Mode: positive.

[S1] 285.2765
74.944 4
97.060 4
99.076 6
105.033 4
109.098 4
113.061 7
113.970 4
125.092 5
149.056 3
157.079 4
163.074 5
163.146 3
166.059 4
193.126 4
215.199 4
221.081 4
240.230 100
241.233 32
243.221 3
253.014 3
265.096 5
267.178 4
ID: Best ion formula, uncertain: C18H37O2+. A better scan would help confirm this. Eluted at 4.5 min.

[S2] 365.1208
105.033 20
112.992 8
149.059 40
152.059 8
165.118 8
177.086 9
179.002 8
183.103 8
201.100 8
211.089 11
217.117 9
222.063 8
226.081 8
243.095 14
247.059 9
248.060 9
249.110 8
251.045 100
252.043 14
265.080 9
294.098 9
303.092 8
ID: Best ion formula, uncertain: C16H22NaO8+. Another ion of the same compound would help confirm this. Eluted at 4.7 min.

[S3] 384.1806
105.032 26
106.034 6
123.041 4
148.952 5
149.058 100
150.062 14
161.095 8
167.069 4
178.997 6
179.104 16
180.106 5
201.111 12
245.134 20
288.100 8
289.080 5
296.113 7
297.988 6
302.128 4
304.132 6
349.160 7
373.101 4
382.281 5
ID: Best ion formula, uncertain: C22H26NO5+. Eluted at 4.7 min.
Peak assignments: 304.132 C20H18NO2+ (C2H8O3 lost) | 288.100 C19H14NO2+ (C3H12O3 lost) | 245.134 C12H21O5+ | 201.111 C10H17O4+ | 179.104 C11H15O2+ | 167.069 C9H11O3+ | 161.095 C11H13O+ | 149.058 C9H9O2+ | 105.032 C7H5O+

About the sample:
Species: Homo sapiens
Acquired on: maXis
Preparation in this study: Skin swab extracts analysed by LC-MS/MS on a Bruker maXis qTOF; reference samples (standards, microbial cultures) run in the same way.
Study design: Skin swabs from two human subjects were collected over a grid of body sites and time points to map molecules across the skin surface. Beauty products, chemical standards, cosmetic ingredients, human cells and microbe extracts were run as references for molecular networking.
Material: skin swab
Dataset: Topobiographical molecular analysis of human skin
